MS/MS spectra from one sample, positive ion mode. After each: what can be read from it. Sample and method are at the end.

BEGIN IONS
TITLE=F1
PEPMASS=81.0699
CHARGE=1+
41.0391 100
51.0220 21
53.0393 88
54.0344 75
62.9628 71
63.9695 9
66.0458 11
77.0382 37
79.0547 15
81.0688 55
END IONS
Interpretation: Tentative composition C6H9+. This spectrum alone may not be enough to confirm it.
Fragment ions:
41.0391 = C3H5+ (loss of C3H4)
51.0220 = C4H3+ (loss of C2H6)
53.0393 = C4H5+ (loss of C2H4)
81.0688 = precursor

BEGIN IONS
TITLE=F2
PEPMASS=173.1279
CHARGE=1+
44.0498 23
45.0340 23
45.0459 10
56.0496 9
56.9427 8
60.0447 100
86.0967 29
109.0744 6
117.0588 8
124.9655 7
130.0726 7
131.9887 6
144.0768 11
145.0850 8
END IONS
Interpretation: Likely formula C8H16N2O2 ([M+H]+, ion C8H17N2O2+). Likely class: Carboxylic acids and derivatives.
Fragment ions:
44.0498 = C2H6N+
45.0340 = C2H5O+
56.0496 = C3H6N+
60.0447 = C2H6NO+
86.0967 = C5H12N+ (loss of C3H5NO2)

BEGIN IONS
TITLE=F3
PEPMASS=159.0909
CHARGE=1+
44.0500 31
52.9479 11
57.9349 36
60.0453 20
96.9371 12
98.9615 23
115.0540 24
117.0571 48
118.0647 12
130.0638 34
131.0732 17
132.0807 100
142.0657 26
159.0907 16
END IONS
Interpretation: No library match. Formula: undetermined. Neutral losses: HCN to 132.0807. Low-mass fragments fit 132.0807 C9H10N+, 118.0647 C8H8N+, 115.0540 C9H7+, 44.0500 C2H6N+.

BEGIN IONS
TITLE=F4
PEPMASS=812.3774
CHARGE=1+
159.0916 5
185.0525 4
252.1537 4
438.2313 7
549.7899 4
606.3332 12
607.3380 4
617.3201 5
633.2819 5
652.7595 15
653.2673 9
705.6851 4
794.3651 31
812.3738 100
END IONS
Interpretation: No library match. Formula: undetermined. Neutral losses: H2O to 794.3651. Low-mass fragments fit 159.0916 C10H11N2+. Commonly read as 159.0916 (tryptophan immonium), though other structures fit.

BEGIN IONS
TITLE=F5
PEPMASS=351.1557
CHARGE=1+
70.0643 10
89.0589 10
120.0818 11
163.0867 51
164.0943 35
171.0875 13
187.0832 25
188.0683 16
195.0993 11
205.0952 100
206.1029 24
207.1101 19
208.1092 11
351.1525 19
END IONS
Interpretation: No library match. Formula: undetermined. Low-mass fragments fit 171.0875 C6H11N4O2+, 89.0589 C4H9O2+.

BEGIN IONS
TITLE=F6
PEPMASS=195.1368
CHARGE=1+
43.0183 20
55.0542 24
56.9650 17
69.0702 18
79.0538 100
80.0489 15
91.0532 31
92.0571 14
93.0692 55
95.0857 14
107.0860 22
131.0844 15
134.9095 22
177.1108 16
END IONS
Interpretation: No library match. Formula: undetermined. Low-mass fragments fit 95.0857 C7H11+, 93.0692 C7H9+, 79.0538 C6H7+, 69.0702 C5H9+, 55.0542 C4H7+, 43.0183 C2H3O+.

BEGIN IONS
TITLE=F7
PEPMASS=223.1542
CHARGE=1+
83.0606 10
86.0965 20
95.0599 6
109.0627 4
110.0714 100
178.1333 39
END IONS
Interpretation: Tentatively 2-amino-N-cyclopentyl-3-(1H-imidazol-5-yl)propanamide, NC(Cc1cnc[nH]1)C(=O)NC1CCCC1 or a related isomer (C11H18N4O, [M+H]+). Likely class: Carboxylic acids and derivatives.
Candidates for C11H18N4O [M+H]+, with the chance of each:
2-amino-N-cyclopentyl-3-(1H-imidazol-5-yl)propanamide, NC(Cc1cnc[nH]1)C(=O)NC1CCCC1 (0.23)
2-(cyclopentylamino)-3-(1H-imidazol-5-yl)propanamide, NC(=O)C(Cc1cnc[nH]1)NC1CCCC1 (0.11)
2-amino-3-(1H-imidazol-5-yl)-1-piperidin-1-ylpropan-1-one, NC(Cc1cnc[nH]1)C(=O)N1CCCCC1 (0.05)
other (0.61)
Fragment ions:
83.0606 = C4H7N2+
86.0965 = C5H12N+
95.0599 = C5H7N2+
110.0714 = C5H8N3+
178.1333 = C10H16N3+ (loss of CH3NO)

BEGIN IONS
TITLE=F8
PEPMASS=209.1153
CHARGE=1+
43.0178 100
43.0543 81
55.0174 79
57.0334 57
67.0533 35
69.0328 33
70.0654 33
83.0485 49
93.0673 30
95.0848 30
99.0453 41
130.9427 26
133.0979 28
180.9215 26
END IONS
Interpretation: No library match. Formula: undetermined. Low-mass fragments fit 95.0848 C7H11+, 70.0654 C4H8N+, 57.0334 C3H5O+, 55.0174 C3H3O+, 43.0543 C3H7+, 43.0178 C2H3O+. Commonly read as 70.0654 (proline immonium), though other structures fit.

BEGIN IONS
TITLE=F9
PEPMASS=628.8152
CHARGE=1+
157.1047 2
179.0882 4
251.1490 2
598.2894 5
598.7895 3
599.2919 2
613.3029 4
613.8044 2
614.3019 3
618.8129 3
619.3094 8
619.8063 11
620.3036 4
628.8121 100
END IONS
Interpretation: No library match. Formula: undetermined.

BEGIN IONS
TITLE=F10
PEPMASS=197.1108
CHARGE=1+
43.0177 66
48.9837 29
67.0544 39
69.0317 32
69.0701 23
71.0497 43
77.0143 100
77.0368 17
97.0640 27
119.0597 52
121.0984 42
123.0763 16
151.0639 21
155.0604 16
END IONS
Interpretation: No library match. Formula: undetermined. Low-mass fragments fit 69.0701 C5H9+, 67.0544 C5H7+.

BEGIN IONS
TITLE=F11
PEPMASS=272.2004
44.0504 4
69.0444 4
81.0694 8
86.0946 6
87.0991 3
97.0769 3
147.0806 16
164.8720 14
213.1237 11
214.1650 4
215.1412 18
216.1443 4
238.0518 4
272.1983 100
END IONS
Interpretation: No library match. Formula: undetermined. Low-mass fragments fit 81.0694 C6H9+, 69.0444 C3H5N2+.

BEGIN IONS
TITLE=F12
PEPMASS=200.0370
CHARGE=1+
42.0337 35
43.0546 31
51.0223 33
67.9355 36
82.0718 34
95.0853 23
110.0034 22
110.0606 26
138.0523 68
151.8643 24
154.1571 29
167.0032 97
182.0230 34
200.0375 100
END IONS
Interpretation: Tentative composition C8H10NO3S+.

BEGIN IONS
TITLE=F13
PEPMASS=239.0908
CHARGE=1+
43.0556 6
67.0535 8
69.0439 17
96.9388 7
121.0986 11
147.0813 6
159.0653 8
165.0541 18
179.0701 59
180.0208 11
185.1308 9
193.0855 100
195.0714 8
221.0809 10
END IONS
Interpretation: Likely formula C12H14O5 ([M+H]+, ion C12H15O5+).
Candidates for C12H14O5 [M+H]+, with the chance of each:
3-carboxy-4-methyl-5-propylene-2-furanpropanoic acid, CC=Cc1oc(CCC(=O)O)c(C(=O)O)c1C (0.19)
3,4-dimethyl-5-carboxyethyl-2-furanacrylic acid, Cc1c(C=CC(=O)O)oc(CCC(=O)O)c1C (0.04)
other (0.77)
Fragment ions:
67.0535 = C5H7+
159.0653 = C7H11O4+ (loss of C5H4O)
165.0541 = C9H9O3+ (loss of C3H6O2)
179.0701 = C10H11O3+ (loss of C2H4O2)
193.0855 = C11H13O3+ (loss of CH2O2)
221.0809 = C12H13O4+ (loss of H2O)

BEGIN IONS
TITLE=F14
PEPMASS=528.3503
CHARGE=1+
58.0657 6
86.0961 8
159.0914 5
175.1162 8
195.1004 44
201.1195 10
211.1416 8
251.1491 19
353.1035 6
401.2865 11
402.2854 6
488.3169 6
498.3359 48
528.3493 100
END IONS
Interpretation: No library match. Formula: undetermined. Low-mass fragments fit 159.0914 C10H11N2+, 86.0961 C5H12N+, 58.0657 C3H8N+. Commonly read as 86.0961 (leucine or isoleucine immonium), though other structures fit.

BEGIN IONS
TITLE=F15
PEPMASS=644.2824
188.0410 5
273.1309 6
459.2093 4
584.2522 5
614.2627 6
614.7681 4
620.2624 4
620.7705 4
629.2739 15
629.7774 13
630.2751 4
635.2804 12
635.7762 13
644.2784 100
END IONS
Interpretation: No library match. Formula: undetermined.

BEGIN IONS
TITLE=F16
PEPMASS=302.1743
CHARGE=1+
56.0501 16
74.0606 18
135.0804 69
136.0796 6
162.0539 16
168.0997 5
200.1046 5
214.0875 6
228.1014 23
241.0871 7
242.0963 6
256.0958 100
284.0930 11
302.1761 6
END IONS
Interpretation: Composition C18H24NO3+; not identified further. Likely class: Benzene and substituted derivatives.
Fragment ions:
56.0501 = C3H6N+
74.0606 = C3H8NO+
135.0804 = C9H11O+
162.0539 = C9H8NO2+
228.1014 = C14H14NO2+ (loss of C4H10O)
302.1761 = precursor

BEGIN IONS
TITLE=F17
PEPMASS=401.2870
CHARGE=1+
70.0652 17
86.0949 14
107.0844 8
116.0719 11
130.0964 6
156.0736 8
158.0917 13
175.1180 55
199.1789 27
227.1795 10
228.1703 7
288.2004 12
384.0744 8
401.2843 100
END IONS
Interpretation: Likely IIR, CCC(C)C(N)C(=O)NC(C(=O)NC(CCCN=C(N)N)C(=O)O)C(C)CC or a close isomer (C18H36N6O4, [M+H]+). Likely class: Polypeptides.
Candidates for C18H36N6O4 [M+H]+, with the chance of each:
IIR, CCC(C)C(N)C(=O)NC(C(=O)NC(CCCN=C(N)N)C(=O)O)C(C)CC (0.19)
leucylisoleucylarginine, CCC(C)C(NC(=O)C(N)CC(C)C)C(=O)NC(CCCN=C(N)N)C(=O)O (0.13)
leucylleucylarginine, CC(C)CC(N)C(=O)NC(CC(C)C)C(=O)NC(CCCN=C(N)N)C(=O)O (0.12)
isoleucylleucylarginine, CCC(C)C(N)C(=O)NC(CC(C)C)C(=O)NC(CCCN=C(N)N)C(=O)O (0.04)
other (0.52)
Fragment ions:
70.0652 = C4H8N+
107.0844 = C8H11+
130.0964 = C5H12N3O+
158.0917 = C6H12N3O2+
175.1180 = C6H15N4O2+
228.1703 = C11H22N3O2+
401.2843 = precursor

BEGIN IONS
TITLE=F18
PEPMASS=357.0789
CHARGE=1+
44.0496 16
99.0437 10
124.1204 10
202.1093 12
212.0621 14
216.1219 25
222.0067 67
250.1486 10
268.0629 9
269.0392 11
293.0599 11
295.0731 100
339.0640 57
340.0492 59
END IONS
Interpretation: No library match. Formula: undetermined. Low-mass fragments fit 99.0437 C5H7O2+, 44.0496 C2H6N+.

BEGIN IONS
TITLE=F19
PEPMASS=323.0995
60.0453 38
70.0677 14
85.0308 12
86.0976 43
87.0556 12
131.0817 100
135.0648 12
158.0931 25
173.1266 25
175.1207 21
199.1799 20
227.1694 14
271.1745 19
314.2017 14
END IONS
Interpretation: Tentative composition C16H16N2NaO4+.

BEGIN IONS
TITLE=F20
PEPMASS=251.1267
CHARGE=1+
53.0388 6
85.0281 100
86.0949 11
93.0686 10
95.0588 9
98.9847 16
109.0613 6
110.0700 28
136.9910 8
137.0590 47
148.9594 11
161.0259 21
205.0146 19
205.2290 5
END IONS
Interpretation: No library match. Formula: undetermined. Low-mass fragments fit 85.0281 C4H5O2+, 53.0388 C4H5+.

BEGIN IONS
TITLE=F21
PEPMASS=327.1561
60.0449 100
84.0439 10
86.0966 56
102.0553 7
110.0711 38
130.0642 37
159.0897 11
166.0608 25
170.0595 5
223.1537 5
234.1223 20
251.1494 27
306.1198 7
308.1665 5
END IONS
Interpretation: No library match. Formula: undetermined. Low-mass fragments fit 130.0642 C9H8N+, 110.0711 C5H8N3+, 102.0553 C4H8NO2+, 86.0966 C5H12N+, 84.0439 C4H6NO+. Commonly read as 130.0642 (indole methylene), 110.0711 (histidine immonium), 86.0966 (leucine or isoleucine immonium), though other structures fit.

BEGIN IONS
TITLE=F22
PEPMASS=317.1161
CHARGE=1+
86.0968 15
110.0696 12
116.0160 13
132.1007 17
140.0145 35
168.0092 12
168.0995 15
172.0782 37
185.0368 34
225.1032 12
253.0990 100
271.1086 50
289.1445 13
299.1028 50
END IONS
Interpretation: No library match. Formula: undetermined. Neutral losses: CH2O2 + H2O to 253.0990. Low-mass fragments fit 86.0968 C5H12N+. Commonly read as 86.0968 (leucine or isoleucine immonium), though other structures fit.

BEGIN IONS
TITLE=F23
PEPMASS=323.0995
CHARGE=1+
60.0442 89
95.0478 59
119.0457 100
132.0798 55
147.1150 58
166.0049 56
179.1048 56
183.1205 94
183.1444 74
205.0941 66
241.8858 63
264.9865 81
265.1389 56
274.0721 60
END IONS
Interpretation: Tentative composition C16H16N2NaO4+. This ion alone may not settle the call.

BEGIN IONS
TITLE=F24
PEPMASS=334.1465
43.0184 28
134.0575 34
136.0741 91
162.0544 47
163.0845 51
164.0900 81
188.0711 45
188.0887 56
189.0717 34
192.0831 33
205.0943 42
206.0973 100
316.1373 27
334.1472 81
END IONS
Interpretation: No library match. Formula: undetermined. Neutral losses: C6H10O4 to 188.0887. Low-mass fragments fit 43.0184 C2H3O+.

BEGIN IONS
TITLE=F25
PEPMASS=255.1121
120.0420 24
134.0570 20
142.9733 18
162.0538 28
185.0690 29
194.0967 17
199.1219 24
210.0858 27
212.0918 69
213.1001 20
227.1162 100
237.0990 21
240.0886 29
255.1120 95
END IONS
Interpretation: Tentative composition C15H15N2O2+.

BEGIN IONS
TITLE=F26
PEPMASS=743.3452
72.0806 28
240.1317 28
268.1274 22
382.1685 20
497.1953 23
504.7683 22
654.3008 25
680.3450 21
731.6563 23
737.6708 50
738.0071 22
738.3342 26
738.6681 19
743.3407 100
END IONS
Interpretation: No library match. Formula: undetermined. Low-mass fragments fit 72.0806 C4H10N+.

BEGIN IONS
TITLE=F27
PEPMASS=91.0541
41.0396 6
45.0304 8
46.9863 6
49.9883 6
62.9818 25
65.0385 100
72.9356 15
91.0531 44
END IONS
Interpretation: Tentative composition C7H7+. This spectrum alone may not be enough to confirm it.
Fragment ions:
65.0385 = C5H5+ (loss of C2H2)
91.0531 = precursor

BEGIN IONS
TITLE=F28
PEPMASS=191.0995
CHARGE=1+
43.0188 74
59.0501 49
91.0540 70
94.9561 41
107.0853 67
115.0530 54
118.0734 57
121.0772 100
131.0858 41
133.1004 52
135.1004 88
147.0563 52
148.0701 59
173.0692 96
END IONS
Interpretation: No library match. Formula: undetermined.

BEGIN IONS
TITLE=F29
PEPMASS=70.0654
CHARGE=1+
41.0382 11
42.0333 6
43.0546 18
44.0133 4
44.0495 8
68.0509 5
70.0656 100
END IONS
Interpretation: Likely formula C4H7N ([M+H]+, ion C4H8N+).
Fragment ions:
41.0382 = C3H5+ (loss of CH3N)
42.0333 = C2H4N+ (loss of C2H4)
43.0546 = C3H7+ (loss of HCN)
44.0495 = C2H6N+ (loss of C2H2)
70.0656 = precursor

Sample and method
Species: Homo sapiens
MS platform: 6545 Q-TOF LC/MS
Study: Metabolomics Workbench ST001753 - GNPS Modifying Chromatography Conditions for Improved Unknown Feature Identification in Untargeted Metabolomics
Tags: GNPS
